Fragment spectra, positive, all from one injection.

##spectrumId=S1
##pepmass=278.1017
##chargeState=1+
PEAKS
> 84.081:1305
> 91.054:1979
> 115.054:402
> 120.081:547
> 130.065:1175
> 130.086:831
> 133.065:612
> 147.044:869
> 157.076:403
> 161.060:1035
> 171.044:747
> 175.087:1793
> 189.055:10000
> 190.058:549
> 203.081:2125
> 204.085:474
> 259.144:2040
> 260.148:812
C14H16NO5+; most likely C14H15NO5 as [M+H]+. No structure assigned. This scan alone may not settle the call. RT 2.8 min.
Assigned peaks: 84.081 C5H10N+ | 91.054 C7H7+ | 115.054 C9H7+ | 120.081 C8H10N+ | 130.065 C9H8N+ | 130.086 C6H12NO2+ | 133.065 C9H9O+ | 147.044 C9H7O2+ | 161.060 C10H9O2+ | 171.044 C11H7O2+ | 189.055 C11H9O3+ (loss of C3H7NO2)

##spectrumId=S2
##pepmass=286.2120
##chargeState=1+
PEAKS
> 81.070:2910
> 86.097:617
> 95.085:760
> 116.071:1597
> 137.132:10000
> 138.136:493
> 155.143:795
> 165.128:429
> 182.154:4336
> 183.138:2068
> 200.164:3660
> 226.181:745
Low-mass fragments fit 137.132 C10H17+, 116.071 C5H10NO2+, 95.085 C7H11+, 86.097 C5H12N+, 81.070 C6H9+. Ranked ion formulas (unconfirmed): C14H28N3O3+ (score 0.40, explains 89%). RT 2.7 min.

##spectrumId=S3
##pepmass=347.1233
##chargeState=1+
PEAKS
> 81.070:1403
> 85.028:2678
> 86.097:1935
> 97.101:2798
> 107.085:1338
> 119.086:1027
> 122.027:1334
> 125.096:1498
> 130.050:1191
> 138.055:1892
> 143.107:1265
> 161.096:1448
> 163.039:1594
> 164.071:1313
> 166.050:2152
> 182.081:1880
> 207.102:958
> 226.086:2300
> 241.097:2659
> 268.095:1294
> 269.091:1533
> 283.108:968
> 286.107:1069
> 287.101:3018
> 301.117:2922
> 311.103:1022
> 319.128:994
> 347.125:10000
Best ion formula, uncertain: C17H19N2O6+. The call may need more than this one scan. RT 2.7 min.
Assigned peaks: 81.070 C6H9+ | 85.028 C4H5O2+ | 86.097 C5H12N+ | 97.101 C7H13+ | 107.085 C8H11+ | 119.086 C9H11+ | 125.096 C8H13O+ | 130.050 C5H8NO3+ | 138.055 C7H8NO2+ | 161.096 C11H13O+ | 163.039 C9H7O3+ | 164.071 C9H10NO2+ | 166.050 C8H8NO3+ | 182.081 C9H12NO3+ | 207.102 C12H15O3+ | 226.086 C14H12NO2+ | 241.097 C14H13N2O2+ | 268.095 C13H16O6+• | 269.091 C15H13N2O3+ (loss of C2H6O3) | 283.108 C16H15N2O3+ (loss of CH2O2 + H2O) | 286.107 C16H16NO4+ (loss of CH3NO2) | 287.101 C15H15N2O4+ (loss of C2H4O2) | 301.117 C16H17N2O4+ (loss of CH2O2) | 311.103 C17H15N2O4+ (loss of 2 H2O) | 319.128 C16H19N2O5+ (loss of CO) | 347.125 precursor

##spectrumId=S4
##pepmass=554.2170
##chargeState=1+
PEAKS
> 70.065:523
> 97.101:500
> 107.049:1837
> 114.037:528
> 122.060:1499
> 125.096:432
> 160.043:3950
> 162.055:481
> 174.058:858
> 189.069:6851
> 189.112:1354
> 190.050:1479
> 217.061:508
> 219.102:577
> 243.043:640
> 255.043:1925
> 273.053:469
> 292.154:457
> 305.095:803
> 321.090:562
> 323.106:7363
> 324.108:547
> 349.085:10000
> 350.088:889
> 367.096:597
Low-mass fragments fit 122.060 C7H8NO+, 70.065 C4H8N+. RT 2.7 min.

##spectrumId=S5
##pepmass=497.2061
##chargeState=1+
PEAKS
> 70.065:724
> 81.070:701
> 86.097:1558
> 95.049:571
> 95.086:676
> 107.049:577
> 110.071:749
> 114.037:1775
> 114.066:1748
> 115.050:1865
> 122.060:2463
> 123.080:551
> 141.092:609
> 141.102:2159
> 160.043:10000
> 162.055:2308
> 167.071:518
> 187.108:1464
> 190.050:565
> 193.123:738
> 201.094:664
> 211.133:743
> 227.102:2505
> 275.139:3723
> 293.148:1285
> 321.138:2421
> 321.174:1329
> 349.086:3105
Best ion formula, uncertain: C22H33N4O7S+. RT 2.8 min.
Assigned peaks: 70.065 C4H8N+ | 81.070 C6H9+ | 86.097 C5H12N+ | 95.049 C6H7O+ | 95.086 C7H11+ | 107.049 C7H7O+ | 110.071 C5H8N3+ | 114.037 C5H8NS+ | 114.066 C4H8N3O+ | 115.050 C4H7N2O2+ | 122.060 C7H8NO+ | 123.080 C8H11O+ | 141.092 C8H13O2+ | 141.102 C7H13N2O+ | 160.043 C6H10NO2S+ | 162.055 C9H8NO2+ | 187.108 C8H15N2O3+ | 190.050 C10H8NO3+ | 193.123 C12H17O2+ | 201.094 C10H17O2S+ | 211.133 C12H19O3+ | 227.102 C10H15N2O4+ | 275.139 C15H19N2O3+ | 293.148 C15H21N2O4+ | 349.086 C16H17N2O5S+
Structure candidates for C22H32N4O7S [M+H]+, most likely first: 0.11 CC(C)CC(NC(=O)C(NC(=O)C(N)c1ccc(O)cc1)C1NC(C(=O)O)C(C)(C)S1)C(=O)O (in silico) | 0.89 not listed

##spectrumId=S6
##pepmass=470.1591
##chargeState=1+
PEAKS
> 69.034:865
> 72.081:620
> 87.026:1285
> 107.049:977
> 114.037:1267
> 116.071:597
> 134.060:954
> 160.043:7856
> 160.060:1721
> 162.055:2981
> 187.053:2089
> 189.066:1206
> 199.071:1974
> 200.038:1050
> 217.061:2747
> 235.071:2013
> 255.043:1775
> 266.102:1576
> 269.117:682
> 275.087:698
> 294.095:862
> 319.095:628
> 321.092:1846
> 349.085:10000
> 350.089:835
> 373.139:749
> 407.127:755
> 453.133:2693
Best ion formula, uncertain: C20H28N3O8S+. RT 2.7 min.
Assigned peaks: 69.034 C4H5O+ | 72.081 C4H10N+ | 87.026 C4H7S+ | 107.049 C7H7O+ | 114.037 C5H8NS+ | 116.071 C5H10NO2+ | 134.060 C8H8NO+ | 160.043 C6H10NO2S+ | 160.060 C6H10NO4+ | 162.055 C9H8NO2+ | 189.066 C10H9N2O2+ | 199.071 C8H11N2O4+ | 200.038 C8H10NO3S+ | 217.061 C11H9N2O3+ | 235.071 C11H11N2O4+ | 266.102 C13H16NO5+ | 275.087 C10H15N2O7+ | 294.095 C18H16NOS+ | 319.095 C12H19N2O6S+ | 321.092 C15H17N2O4S+ | 349.085 C16H17N2O5S+ | 373.139 C19H21N2O6+ (loss of CH7NO2S) | 407.127 C19H23N2O6S+ (loss of CH5NO2) | 453.133 C20H25N2O8S+ (loss of NH3)

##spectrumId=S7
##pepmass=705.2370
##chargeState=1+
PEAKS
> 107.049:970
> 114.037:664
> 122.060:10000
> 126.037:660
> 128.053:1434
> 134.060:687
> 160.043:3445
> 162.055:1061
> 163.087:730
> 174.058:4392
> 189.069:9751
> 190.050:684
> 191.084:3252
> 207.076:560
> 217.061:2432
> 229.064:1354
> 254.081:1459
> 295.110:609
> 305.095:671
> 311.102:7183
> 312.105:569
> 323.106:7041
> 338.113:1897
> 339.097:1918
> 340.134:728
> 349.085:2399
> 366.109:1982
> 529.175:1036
[M+H]+ of C31H40N6O9S2; a weak lead is CC1(C)SC(CNC(=O)C(NC(=O)C(NC(=O)C(N)c2ccc(O)cc2)C2NC(C(=O)O)C(C)(C)S2)c2ccc(O)cc2)NC1C(=O)O or something close to it. Likely class: Carboxylic acids and derivatives. RT 2.7 min.
Assigned peaks: 107.049 C7H7O+ | 114.037 C5H8NS+ | 122.060 C7H8NO+ | 126.037 C6H8NS+ | 128.053 C6H10NS+ | 134.060 C8H8NO+ | 160.043 C6H10NO2S+ | 162.055 C9H8NO2+ | 163.087 C9H11N2O+ | 174.058 C7H12NO2S+ | 190.050 C10H8NO3+ | 191.084 C7H15N2O2S+ | 207.076 C10H11N2O3+
Structure candidates for C31H40N6O9S2 [M+H]+, most likely first: 0.38 CC1(C)SC(CNC(=O)C(NC(=O)C(NC(=O)C(N)c2ccc(O)cc2)C2NC(C(=O)O)C(C)(C)S2)c2ccc(O)cc2)NC1C(=O)O | 0.62 not listed

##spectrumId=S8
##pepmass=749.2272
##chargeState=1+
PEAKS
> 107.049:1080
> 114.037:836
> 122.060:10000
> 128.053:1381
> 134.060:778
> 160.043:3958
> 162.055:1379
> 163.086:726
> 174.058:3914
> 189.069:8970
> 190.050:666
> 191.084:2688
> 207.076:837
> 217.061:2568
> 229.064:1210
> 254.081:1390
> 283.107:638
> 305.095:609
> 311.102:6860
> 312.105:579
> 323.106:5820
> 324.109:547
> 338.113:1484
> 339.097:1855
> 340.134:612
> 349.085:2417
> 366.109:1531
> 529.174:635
C32H41N6O11S2+; most likely C32H40N6O11S2 as [M+H]+. No structure assigned. RT 2.7 min.
Assigned peaks: 107.049 C7H7O+ | 114.037 C5H8NS+ | 122.060 C7H8NO+ | 128.053 C6H10NS+ | 134.060 C8H8NO+ | 160.043 C6H10NO2S+ | 162.055 C9H8NO2+ | 163.086 C9H11N2O+ | 174.058 C7H12NO2S+ | 190.050 C10H8NO3+ | 191.084 C7H15N2O2S+ | 207.076 C10H11N2O3+
Structure candidates for C32H40N6O11S2 [M+H]+, most likely first: 0.35 CC1(C)SC(C(NC(=O)C(NC(=O)C(NC(=O)C(N)c2ccc(O)cc2)C2NC(C(=O)O)C(C)(C)S2)c2ccc(O)cc2)C(=O)O)NC1C(=O)O | 0.06 CC1(C)SC(CNC(=O)C(NC(=O)C(NC(=O)C(NC(=O)O)c2ccc(O)cc2)C2NC(C(=O)O)C(C)(C)S2)c2ccc(O)cc2)NC1C(=O)O (in silico) | 0.03 CC1(C)SC(CN(C(=O)O)C(=O)C(NC(=O)C(NC(=O)C(N)c2ccc(O)cc2)C2NC(C(=O)O)C(C)(C)S2)c2ccc(O)cc2)NC1C(=O)O (in silico) | 0.56 not listed

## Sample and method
Organism or sample type: Homo sapiens
Instrument: Q Exactive
Study design: Urine metabolomics of children and adolescents comparing healthy participants with those with type 1 diabetes. Untargeted LC-MS/MS profiling of urine samples, with solvent blanks, washes and standard mixes as controls.
Preparation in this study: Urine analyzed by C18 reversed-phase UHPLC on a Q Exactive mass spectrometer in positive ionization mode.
Clinical group: healthy
Method: C18 RP-UHPLC positive mode, Q Exactive
Material: urine
Dataset: SEED Grants - - Urine
